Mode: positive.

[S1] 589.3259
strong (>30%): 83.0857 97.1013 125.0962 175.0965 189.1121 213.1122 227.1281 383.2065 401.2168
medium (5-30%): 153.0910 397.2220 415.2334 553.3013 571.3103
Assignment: Best ion formula, uncertain: C29H49O12+. Retention time: 4.7 min.
Peak assignments: 571.3103 C29H47O11+ (H2O lost) | 553.3013 C29H45O10+ (2 H2O lost) | 415.2334 C21H35O8+ (C8H14O4 lost) | 401.2168 C20H33O8+ (C9H16O4 lost) | 397.2220 C21H33O7+ (C8H16O5 lost) | 383.2065 C20H31O7+ | 227.1281 C12H19O4+ | 213.1122 C11H17O4+ | 189.1121 C9H17O4+ | 175.0965 C8H15O4+ | 153.0910 C9H13O2+ | 125.0962 C8H13O+ | 97.1013 C7H13+ | 83.0857 C6H11+

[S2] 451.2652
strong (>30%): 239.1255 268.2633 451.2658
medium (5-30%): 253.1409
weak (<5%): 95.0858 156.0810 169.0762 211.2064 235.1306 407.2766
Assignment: The ion is C23H40NaO7+. This ion alone may not settle the call. Retention time: 4.8 min.

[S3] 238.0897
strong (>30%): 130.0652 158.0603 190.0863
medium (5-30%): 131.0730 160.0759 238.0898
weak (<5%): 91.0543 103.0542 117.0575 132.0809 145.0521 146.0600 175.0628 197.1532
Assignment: C12H16NO2S+; most likely C12H15NO2S as [M+H]+. No structure assigned. (p = 0.72). Retention time: 4.8 min.
Peak assignments: 238.0898 C12H16NO2S+ precursor | 190.0863 C11H12NO2+ (CH4S lost) | 160.0759 C10H10NO+ (C2H6OS lost) | 158.0603 C10H8NO+ (C2H8OS lost) | 131.0730 C9H9N+• | 130.0652 C9H8N+ (C3H8O2S lost) | 103.0542 C8H7+ (C4H9NO2S lost)

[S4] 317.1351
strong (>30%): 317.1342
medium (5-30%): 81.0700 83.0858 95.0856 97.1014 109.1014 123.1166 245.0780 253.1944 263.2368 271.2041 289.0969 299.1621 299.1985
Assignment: Best ion formula, uncertain: C16H22NaO5+. A better scan would help confirm this. (p = 0.64). Retention time: 4.8 min.
Peak assignments: 317.1342 C16H22NaO5+ precursor | 245.0780 C12H14NaO4+ (C4H8O lost) | 123.1166 C9H15+ (C7H7NaO5 lost) | 109.1014 C8H13+ | 97.1014 C7H13+ | 95.0856 C7H11+ | 83.0858 C6H11+ | 81.0700 C6H9+

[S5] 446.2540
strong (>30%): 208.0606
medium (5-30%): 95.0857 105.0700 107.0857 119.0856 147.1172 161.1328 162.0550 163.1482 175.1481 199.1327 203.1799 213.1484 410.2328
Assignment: Best ion formula, uncertain: C25H36NO6+. (p = 0.88). Retention time: 4.8 min.
Peak assignments: 410.2328 C25H32NO4+ (2 H2O lost) | 213.1484 C12H21O3+ | 208.0606 C10H10NO4+ | 203.1799 C15H23+ | 199.1327 C11H19O3+ | 175.1481 C13H19+ | 163.1482 C12H19+ | 162.0550 C9H8NO2+ | 161.1328 C12H17+ | 147.1172 C11H15+ | 119.0856 C9H11+ | 107.0857 C8H11+ | 105.0700 C8H9+ | 95.0857 C7H11+

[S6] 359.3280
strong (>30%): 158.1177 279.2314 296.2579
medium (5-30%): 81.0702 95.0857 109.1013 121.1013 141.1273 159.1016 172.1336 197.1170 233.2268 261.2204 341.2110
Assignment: Best ion formula, uncertain: C20H43N2O3+. (p = 0.67). Retention time: 4.8 min.
Peak assignments: 296.2579 C18H34NO2+ (C2H9NO lost) | 233.2268 C17H29+ (C3H14N2O3 lost) | 197.1170 C11H17O3+ (C9H26N2 lost) | 172.1336 C9H18NO2+ (C11H25NO lost) | 159.1016 C8H15O3+ | 158.1177 C8H16NO2+ | 141.1273 C9H17O+ | 121.1013 C9H13+ | 109.1013 C8H13+ | 95.0857 C7H11+ | 81.0702 C6H9+

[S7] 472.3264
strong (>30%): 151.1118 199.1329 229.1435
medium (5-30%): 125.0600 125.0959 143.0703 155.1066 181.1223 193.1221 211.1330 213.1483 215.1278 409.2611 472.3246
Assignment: Best ion formula, uncertain: C25H46NO7+. (p = 0.88). Retention time: 4.9 min.
Peak assignments: 472.3246 C25H46NO7+ precursor | 409.2611 C23H37O6+ (C2H9NO lost) | 229.1435 C12H21O4+ | 215.1278 C11H19O4+ | 213.1483 C12H21O3+ | 211.1330 C12H19O3+ | 199.1329 C11H19O3+ | 193.1221 C12H17O2+ | 181.1223 C11H17O2+ | 155.1066 C9H15O2+ | 151.1118 C10H15O+ | 143.0703 C7H11O3+ | 125.0959 C8H13O+ | 125.0600 C7H9O2+

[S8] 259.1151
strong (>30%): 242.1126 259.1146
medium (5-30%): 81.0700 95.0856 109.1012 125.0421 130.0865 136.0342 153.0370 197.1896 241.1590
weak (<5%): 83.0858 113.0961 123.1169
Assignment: Low-mass fragments fit 109.1012 C8H13+, 95.0856 C7H11+, 83.0858 C6H11+, 81.0700 C6H9+. No confident formula. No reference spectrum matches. Retention time: 4.9 min.

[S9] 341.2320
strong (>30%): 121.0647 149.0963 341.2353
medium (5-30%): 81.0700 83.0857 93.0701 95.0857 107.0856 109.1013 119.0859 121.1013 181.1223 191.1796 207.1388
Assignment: C19H33O5+; most likely C19H32O5 as [M+H]+. No structure assigned. (p = 0.80). Retention time: 4.9 min.
Peak assignments: 341.2353 C19H33O5+ precursor | 207.1388 C13H19O2+ (C6H14O3 lost) | 191.1796 C14H23+ (C5H10O5 lost) | 181.1223 C11H17O2+ (C8H16O3 lost) | 149.0963 C10H13O+ (C9H20O4 lost) | 121.1013 C9H13+ | 121.0647 C8H9O+ | 119.0859 C9H11+ | 109.1013 C8H13+ | 107.0856 C8H11+ | 95.0857 C7H11+ | 93.0701 C7H9+ | 83.0857 C6H11+ | 81.0700 C6H9+

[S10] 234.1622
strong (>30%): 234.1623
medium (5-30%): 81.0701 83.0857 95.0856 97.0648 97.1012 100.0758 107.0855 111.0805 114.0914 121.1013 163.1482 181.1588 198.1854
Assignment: Best ion formula, uncertain: C12H25ClNO+. A better scan would help confirm this. (p = 0.77). Retention time: 4.9 min.
Peak assignments: 234.1623 C12H25ClNO+ precursor | 198.1854 C12H24NO+ (HCl lost) | 121.1013 C9H13+ (C3H12ClNO lost) | 114.0914 C6H12NO+ (C6H13Cl lost) | 111.0805 C7H11O+ (C5H14ClN lost) | 107.0855 C8H11+ (C4H14ClNO lost) | 100.0758 C5H10NO+ (C7H15Cl lost) | 97.1012 C7H13+ (C5H12ClNO lost) | 97.0648 C6H9O+ (C6H16ClN lost) | 95.0856 C7H11+ (C5H14ClNO lost) | 83.0857 C6H11+ (C6H14ClNO lost) | 81.0701 C6H9+ (C6H16ClNO lost)

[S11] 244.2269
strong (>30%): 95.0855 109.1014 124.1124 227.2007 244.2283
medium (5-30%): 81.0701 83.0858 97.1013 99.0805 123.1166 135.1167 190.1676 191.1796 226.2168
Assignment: Tentatively N-lauroylethanolamine, CCCCCCCCCCCC(=O)NCCO or a related isomer (C14H29NO2, [M+H]+). Likely class: Organonitrogen compounds. (p = 0.68). Retention time: 4.9 min.
Peak assignments: 244.2283 C14H30NO2+ precursor | 227.2007 C14H27O2+ (NH3 lost) | 226.2168 C14H28NO+ (H2O lost) | 191.1796 C14H23+ (2 H2O + NH3 lost) | 124.1124 C8H14N+ (C6H16O2 lost) | 123.1166 C9H15+ (C5H15NO2 lost) | 109.1014 C8H13+ (C6H17NO2 lost) | 99.0805 C6H11O+ (C8H19NO lost) | 97.1013 C7H13+ (C7H17NO2 lost) | 95.0855 C7H11+ (C7H19NO2 lost) | 83.0858 C6H11+ (C8H19NO2 lost) | 81.0701 C6H9+ (C8H21NO2 lost)

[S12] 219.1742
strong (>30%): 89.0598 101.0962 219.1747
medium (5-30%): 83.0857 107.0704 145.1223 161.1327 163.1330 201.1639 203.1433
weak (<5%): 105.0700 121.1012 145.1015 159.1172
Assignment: The ion is C15H23O+. Retention time: 5.0 min.

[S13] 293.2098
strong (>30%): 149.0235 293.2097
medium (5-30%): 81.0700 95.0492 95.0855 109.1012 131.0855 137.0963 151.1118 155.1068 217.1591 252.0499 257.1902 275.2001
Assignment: C18H29O3+; most likely C18H28O3 as [M+H]+. No structure assigned. Retention time: 5.0 min.

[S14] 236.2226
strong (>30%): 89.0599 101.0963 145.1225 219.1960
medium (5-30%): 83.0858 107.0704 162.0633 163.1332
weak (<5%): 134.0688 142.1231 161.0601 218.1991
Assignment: [M+NH4]+ of C12H26O3, probably 1-[2-(2-butoxyethoxy)ethoxy]butane, CCCCOCCOCCOCCCC. Likely class: Organooxygen compounds. (p = 0.80). Retention time: 5.0 min.
Peak assignments: 219.1960 C12H27O3+ (NH3 lost) | 163.1332 C8H19O3+ (*OCCOCCOCCCC) | 107.0704 C4H11O3+ (C8H19N lost) | 101.0963 C6H13O+ (*CCOCCCC) | 83.0858 C6H11+ (C6H19NO3 lost)
Possible structures for C12H26O3 [M+NH4]+ (probability): 80% 1-[2-(2-butoxyethoxy)ethoxy]butane, CCCCOCCOCCOCCCC | 20% something else

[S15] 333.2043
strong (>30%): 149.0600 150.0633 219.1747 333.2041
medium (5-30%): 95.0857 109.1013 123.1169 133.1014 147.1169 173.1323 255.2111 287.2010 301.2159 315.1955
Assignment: [M+H]+ of C20H28O4; best candidate, uncertain: Carnosic acid, CC(C)c1cc2c(c(O)c1O)C1(C(=O)O)CCCC(C)(C)C1CC2. A better scan would help confirm this. (p = 0.59). Retention time: 5.0 min.
Peak assignments: 333.2041 C20H29O4+ precursor | 315.1955 C20H27O3+ (H2O lost) | 287.2010 C19H27O2+ (CH2O2 lost) | 255.2111 C19H27+ (CH2O4 lost) | 219.1747 C15H23O+ (C5H6O3 lost) | 173.1323 C13H17+ (C7H12O4 lost) | 149.0600 C9H9O2+ (C11H20O2 lost) | 147.1169 C11H15+ (C9H14O4 lost) | 133.1014 C10H13+ | 123.1169 C9H15+ | 109.1013 C8H13+ | 95.0857 C7H11+
Possible structures for C20H28O4 [M+H]+ (probability): 59% Carnosic acid, CC(C)c1cc2c(c(O)c1O)C1(C(=O)O)CCCC(C)(C)C1CC2 | 41% something else

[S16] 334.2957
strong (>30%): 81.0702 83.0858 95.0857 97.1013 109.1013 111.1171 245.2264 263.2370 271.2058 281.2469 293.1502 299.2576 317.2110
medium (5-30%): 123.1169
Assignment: Best ion formula, uncertain: C18H40NO4+. A better scan would help confirm this. (p = 0.88). Retention time: 5.0 min.
Peak assignments: 299.2576 C18H35O3+ (H2O + NH3 lost) | 281.2469 C18H33O2+ (2 H2O + NH3 lost) | 263.2370 C18H31O+ (H9NO3 lost) | 245.2264 C18H29+ (H11NO4 lost) | 123.1169 C9H15+ | 111.1171 C8H15+ | 109.1013 C8H13+ | 97.1013 C7H13+ | 95.0857 C7H11+ | 83.0858 C6H11+ | 81.0702 C6H9+

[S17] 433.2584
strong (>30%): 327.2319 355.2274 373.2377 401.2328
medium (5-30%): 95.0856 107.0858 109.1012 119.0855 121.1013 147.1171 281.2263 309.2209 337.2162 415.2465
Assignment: C25H37O6+; most likely C25H36O6 as [M+H]+. No structure assigned. (p = 0.77). Retention time: 5.0 min.
Peak assignments: 415.2465 C25H35O5+ (H2O lost) | 401.2328 C24H33O5+ (CH4O lost) | 373.2377 C23H33O4+ (C2H4O2 lost) | 355.2274 C23H31O3+ (C2H6O3 lost) | 337.2162 C23H29O2+ (C2H8O4 lost) | 327.2319 C22H31O2+ (C3H6O4 lost) | 309.2209 C22H29O+ (C3H8O5 lost) | 281.2263 C21H29+ (C4H8O6 lost) | 147.1171 C11H15+ | 121.1013 C9H13+ | 119.0855 C9H11+ | 109.1012 C8H13+ | 107.0858 C8H11+ | 95.0856 C7H11+

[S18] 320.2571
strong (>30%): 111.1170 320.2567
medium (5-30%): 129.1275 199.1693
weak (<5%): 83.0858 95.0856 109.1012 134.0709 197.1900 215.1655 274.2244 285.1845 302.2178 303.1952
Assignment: Low-mass fragments fit 111.1170 C8H15+. Ranked ion formulas (unconfirmed): C20H34NO2+ (71% of fragment height). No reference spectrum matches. Retention time: 5.0 min.

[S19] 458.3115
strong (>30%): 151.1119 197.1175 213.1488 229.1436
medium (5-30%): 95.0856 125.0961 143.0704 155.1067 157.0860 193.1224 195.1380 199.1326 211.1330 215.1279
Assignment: Best ion formula, uncertain: C24H44NO7+. (p = 0.83). Retention time: 5.0 min.
Peak assignments: 229.1436 C12H21O4+ | 215.1279 C11H19O4+ | 213.1488 C12H21O3+ | 211.1330 C12H19O3+ | 199.1326 C11H19O3+ | 197.1175 C11H17O3+ | 195.1380 C12H19O2+ | 193.1224 C12H17O2+ | 157.0860 C8H13O3+ | 155.1067 C9H15O2+ | 151.1119 C10H15O+ | 143.0704 C7H11O3+ | 125.0961 C8H13O+ | 95.0856 C7H11+

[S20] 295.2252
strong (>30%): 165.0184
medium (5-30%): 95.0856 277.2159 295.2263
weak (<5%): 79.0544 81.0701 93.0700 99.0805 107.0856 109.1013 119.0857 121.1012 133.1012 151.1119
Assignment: The ion is C18H31O3+. Much of the strong signal is not assigned to this ion. Retention time: 5.1 min.

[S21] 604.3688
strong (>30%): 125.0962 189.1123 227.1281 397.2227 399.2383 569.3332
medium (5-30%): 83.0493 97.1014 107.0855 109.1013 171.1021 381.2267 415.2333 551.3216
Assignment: Best ion formula, uncertain: C30H54NO11+. Retention time: 5.1 min.
Peak assignments: 569.3332 C30H49O10+ (H2O + NH3 lost) | 551.3216 C30H47O9+ (2 H2O + NH3 lost) | 415.2333 C21H35O8+ (C9H19NO3 lost) | 399.2383 C21H35O7+ | 397.2227 C21H33O7+ | 381.2267 C21H33O6+ | 227.1281 C12H19O4+ | 189.1123 C9H17O4+ | 171.1021 C9H15O3+ | 125.0962 C8H13O+ | 109.1013 C8H13+ | 107.0855 C8H11+ | 97.1014 C7H13+ | 83.0493 C5H7O+

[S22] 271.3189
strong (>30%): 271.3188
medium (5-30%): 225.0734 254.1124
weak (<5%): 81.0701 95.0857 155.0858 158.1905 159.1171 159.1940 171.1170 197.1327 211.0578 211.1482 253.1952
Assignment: No confident formula. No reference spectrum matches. Retention time: 5.1 min.

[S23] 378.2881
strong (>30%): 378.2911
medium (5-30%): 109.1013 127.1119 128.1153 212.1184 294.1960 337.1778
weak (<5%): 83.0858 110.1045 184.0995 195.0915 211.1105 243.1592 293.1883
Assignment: Low-mass fragments fit 109.1013 C8H13+, 83.0858 C6H11+. No confident formula. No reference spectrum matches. Retention time: 5.1 min.

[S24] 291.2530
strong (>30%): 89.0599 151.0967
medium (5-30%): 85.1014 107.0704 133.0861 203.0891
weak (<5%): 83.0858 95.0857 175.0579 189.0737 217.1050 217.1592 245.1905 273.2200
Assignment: Tentatively 2-[2-(2-decoxyethoxy)ethoxy]ethanol, CCCCCCCCCCOCCOCCOCCO or a related isomer (C16H34O4, [M+H]+). Likely class: Organooxygen compounds. (p = 0.54). Retention time: 5.2 min.
Peak assignments: 151.0967 C6H15O4+ (C10H20 lost) | 107.0704 C4H11O3+ (C12H24O lost) | 85.1014 C6H13+
Possible structures for C16H34O4 [M+H]+ (probability): 54% 2-[2-(2-decoxyethoxy)ethoxy]ethanol, CCCCCCCCCCOCCOCCOCCO | 7% 2-[2-[2-(8-methylnonoxy)ethoxy]ethoxy]ethanol, CC(C)CCCCCCCOCCOCCOCCO | 3% 2-[2-[2-(3-methylnonoxy)ethoxy]ethoxy]ethanol, CCCCCCC(C)CCOCCOCCOCCO | 3% 2-[2-[2-(7-methylnonoxy)ethoxy]ethoxy]ethanol, CCC(C)CCCCCCOCCOCCOCCO | 33% something else

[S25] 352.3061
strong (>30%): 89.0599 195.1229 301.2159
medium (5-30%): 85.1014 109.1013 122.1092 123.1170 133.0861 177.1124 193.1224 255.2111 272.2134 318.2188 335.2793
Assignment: The ion is C18H42NO5+. Likely class: Organooxygen compounds. (p = 0.99). Retention time: 5.2 min.
Peak assignments: 335.2793 C18H39O5+ (NH3 lost) | 195.1229 C8H19O5+ (C10H23N lost) | 123.1170 C9H15+ | 109.1013 C8H13+ | 85.1014 C6H13+

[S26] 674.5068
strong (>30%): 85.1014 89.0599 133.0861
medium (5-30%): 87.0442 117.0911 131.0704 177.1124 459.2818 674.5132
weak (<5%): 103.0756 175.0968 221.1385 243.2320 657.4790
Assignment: Tentatively CCCCCCCCCCCOCCOCCOCCOCCOCCOCCOCCOCCOCCOCCOCCO or a related isomer (C33H68O12, [M+NH4]+). Likely class: Organooxygen compounds. (p = 0.61). Retention time: 5.3 min.
Peak assignments: 674.5132 C33H72NO12+ precursor | 459.2818 C20H43O11+ | 243.2320 C15H31O2+ | 221.1385 C10H21O5+ | 177.1124 C8H17O4+ | 175.0968 C8H15O4+ | 133.0861 C6H13O3+ | 131.0704 C6H11O3+ | 117.0911 C6H13O2+ | 103.0756 C5H11O2+ | 89.0599 C4H9O2+ | 87.0442 C4H7O2+ | 85.1014 C6H13+
Possible structures for C33H68O12 [M+NH4]+ (probability): 61% CCCCCCCCCCCOCCOCCOCCOCCOCCOCCOCCOCCOCCOCCOCCO | 39% something else

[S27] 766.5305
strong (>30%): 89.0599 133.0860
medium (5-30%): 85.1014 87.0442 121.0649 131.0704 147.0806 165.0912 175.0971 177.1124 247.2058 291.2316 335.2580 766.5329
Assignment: Tentatively CCCCCCCCCc1ccc(OCCOCCOCCOCCOCCOCCOCCOCCOCCOCCOCCOCCO)cc1 or a related isomer (C39H72O13, [M+NH4]+). (p = 0.52). Retention time: 5.3 min.
Peak assignments: 766.5329 C39H76NO13+ precursor | 335.2580 C21H35O3+ | 291.2316 C19H31O2+ | 247.2058 C17H27O+ | 177.1124 C8H17O4+ | 175.0971 C8H15O4+ | 165.0912 C10H13O2+ | 147.0806 C10H11O+ | 133.0860 C6H13O3+ | 131.0704 C6H11O3+ | 121.0649 C8H9O+ | 89.0599 C4H9O2+ | 87.0442 C4H7O2+ | 85.1014 C6H13+
Possible structures for C39H72O13 [M+NH4]+ (probability): 33% CCCCCCCCCc1ccc(OCCOCCOCCOCCOCCOCCOCCOCCOCCOCCOCCOCCO)cc1 | 4% CCCCCCC(C)(C)c1ccc(OCCOCCOCCOCCOCCOCCOCCOCCOCCOCCOCCOCCO)cc1 | 63% something else

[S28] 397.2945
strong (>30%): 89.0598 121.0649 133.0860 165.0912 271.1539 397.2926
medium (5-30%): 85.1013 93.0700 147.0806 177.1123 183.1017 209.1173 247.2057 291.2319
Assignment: Tentatively nonoxynol 4, CCCCCCCCCc1ccc(OCCOCCOCCOCCO)cc1 or a related isomer (C23H40O5, [M+H]+). (p = 0.51). Retention time: 5.4 min.
Peak assignments: 397.2926 C23H41O5+ precursor | 291.2319 C19H31O2+ (C4H10O3 lost) | 271.1539 C14H23O5+ (C9H18 lost) | 247.2057 C17H27O+ (C6H14O4 lost) | 209.1173 C12H17O3+ (C11H24O2 lost) | 183.1017 C10H15O3+ | 165.0912 C10H13O2+ | 147.0806 C10H11O+ | 121.0649 C8H9O+ | 93.0700 C7H9+ | 85.1013 C6H13+
Possible structures for C23H40O5 [M+H]+ (probability): 25% CCCCCCC(C)(C)c1ccc(OCCOCCOCCOCCO)cc1 | 19% nonoxynol 4, CCCCCCCCCc1ccc(OCCOCCOCCOCCO)cc1 | 56% something else

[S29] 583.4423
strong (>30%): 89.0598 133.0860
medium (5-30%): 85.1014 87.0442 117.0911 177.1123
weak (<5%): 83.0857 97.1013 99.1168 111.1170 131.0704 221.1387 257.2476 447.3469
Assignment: [M+H]+ of C30H62O10; probably Polidocanol, CCCCCCCCCCCCOCCOCCOCCOCCOCCOCCOCCOCCOCCO or a near isomer. Likely class: Organooxygen compounds. (p = 0.83). Retention time: 5.5 min.
Peak assignments: 177.1123 C8H17O4+ | 133.0860 C6H13O3+ | 117.0911 C6H13O2+ | 89.0598 C4H9O2+ | 87.0442 C4H7O2+ | 85.1014 C6H13+
Possible structures for C30H62O10 [M+H]+ (probability): 83% Polidocanol, CCCCCCCCCCCCOCCOCCOCCOCCOCCOCCOCCOCCOCCO | 17% something else

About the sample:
Sample origin: Amycolatopsis
Acquired on: Q-Exactive
Study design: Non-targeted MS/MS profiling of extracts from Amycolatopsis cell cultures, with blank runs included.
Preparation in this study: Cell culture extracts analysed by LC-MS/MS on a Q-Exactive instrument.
Method: Q-Exactive LC-MS/MS
Material: cell culture extract
Data set: Amycolatopsis Extracts
